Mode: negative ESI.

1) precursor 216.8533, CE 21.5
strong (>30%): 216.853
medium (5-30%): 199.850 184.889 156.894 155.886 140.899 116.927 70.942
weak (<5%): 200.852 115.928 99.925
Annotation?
Likely inorganic or metal-containing ion. Estimated probability 0.80. The spectrum may be mixed. Observed at 1076 s.

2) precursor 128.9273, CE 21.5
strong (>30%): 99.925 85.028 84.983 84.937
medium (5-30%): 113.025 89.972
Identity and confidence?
Likely inorganic or metal-containing ion. Estimated probability 0.80. The spectrum may be mixed. Observed at 1074 s.

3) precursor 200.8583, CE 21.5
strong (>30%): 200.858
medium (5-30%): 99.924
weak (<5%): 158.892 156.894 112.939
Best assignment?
Likely inorganic or metal-containing ion. Estimated probability 0.80. Observed at 1074 s.

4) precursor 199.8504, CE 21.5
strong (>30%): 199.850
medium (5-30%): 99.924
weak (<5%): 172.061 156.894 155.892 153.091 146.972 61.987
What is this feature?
Likely inorganic or metal-containing ion. Estimated probability 0.80. Observed at 1076 s.

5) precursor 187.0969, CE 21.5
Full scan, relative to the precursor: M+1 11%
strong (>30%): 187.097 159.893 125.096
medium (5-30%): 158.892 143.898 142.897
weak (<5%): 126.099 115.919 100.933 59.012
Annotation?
Likely inorganic or metal-containing ion. This scan alone may not settle the call. Estimated probability 0.78. Observed at 1076 s.

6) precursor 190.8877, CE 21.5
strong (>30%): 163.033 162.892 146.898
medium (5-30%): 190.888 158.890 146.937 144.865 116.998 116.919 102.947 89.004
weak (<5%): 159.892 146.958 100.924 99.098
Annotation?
Likely inorganic or metal-containing ion. Estimated probability 0.80. The spectrum may be mixed. Observed at 1074 s.

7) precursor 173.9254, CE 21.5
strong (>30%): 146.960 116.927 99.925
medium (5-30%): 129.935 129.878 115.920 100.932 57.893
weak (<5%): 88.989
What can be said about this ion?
Likely inorganic or metal-containing ion. Estimated probability 0.80. Observed at 1075 s.

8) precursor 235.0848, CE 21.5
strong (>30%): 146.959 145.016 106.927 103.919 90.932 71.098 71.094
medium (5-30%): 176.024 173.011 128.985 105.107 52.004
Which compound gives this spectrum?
Likely inorganic or metal-containing ion. This scan alone may not settle the call. Estimated probability 0.78. Observed at 1077 s.

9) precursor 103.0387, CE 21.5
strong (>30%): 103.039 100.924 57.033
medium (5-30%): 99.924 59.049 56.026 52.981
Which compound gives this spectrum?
Mass differences fit CH2O2 to 57.033. No confident formula. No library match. The spectrum may be mixed. Observed at 1077 s.

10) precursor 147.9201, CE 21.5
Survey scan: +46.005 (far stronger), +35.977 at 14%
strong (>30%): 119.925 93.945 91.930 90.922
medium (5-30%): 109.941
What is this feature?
Likely inorganic or metal-containing ion. Estimated probability 0.80. Observed at 1076 s.

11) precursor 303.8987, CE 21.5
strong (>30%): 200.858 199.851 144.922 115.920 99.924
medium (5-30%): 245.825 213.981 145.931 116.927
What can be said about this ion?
Likely inorganic or metal-containing ion. Estimated probability 0.80. Observed at 1075 s.

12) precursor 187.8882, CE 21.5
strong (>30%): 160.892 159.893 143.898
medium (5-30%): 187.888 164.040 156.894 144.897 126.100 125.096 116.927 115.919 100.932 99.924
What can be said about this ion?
Likely inorganic or metal-containing ion. Estimated probability 0.80. Observed at 1075 s.

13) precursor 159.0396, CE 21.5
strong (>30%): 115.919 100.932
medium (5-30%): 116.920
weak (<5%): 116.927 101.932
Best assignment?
Likely inorganic or metal-containing ion. Estimated probability 0.80. The spectrum may be mixed. Observed at 1077 s.

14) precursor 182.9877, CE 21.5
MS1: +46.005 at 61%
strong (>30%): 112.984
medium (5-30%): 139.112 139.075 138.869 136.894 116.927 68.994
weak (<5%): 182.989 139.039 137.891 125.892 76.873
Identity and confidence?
Likely inorganic or metal-containing ion. Estimated probability 0.80. Observed at 1074 s.

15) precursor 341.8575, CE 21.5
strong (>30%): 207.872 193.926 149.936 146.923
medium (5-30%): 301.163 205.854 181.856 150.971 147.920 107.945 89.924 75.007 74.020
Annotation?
Likely inorganic or metal-containing ion. Estimated probability 0.80. Observed at 1075 s.

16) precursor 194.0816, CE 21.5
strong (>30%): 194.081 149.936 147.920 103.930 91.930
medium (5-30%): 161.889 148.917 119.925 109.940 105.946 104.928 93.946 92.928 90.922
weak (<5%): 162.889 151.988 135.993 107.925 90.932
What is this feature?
Likely inorganic or metal-containing ion. Estimated probability 0.80. The spectrum may be mixed. Observed at 1077 s.

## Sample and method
Source: Solanum lycopersicum
MS platform: Thermo Q Exactive Plus Orbitrap
Preparation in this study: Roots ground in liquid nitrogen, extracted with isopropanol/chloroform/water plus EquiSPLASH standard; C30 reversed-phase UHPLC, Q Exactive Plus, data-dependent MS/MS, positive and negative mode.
Sample metadata: extract: isopropanol/chloroform/methanol lipid extraction; strain: Moneymaker; method: C30 reversed phase, negative mode; material: roots; treatment: control (no waterlogging)
Title: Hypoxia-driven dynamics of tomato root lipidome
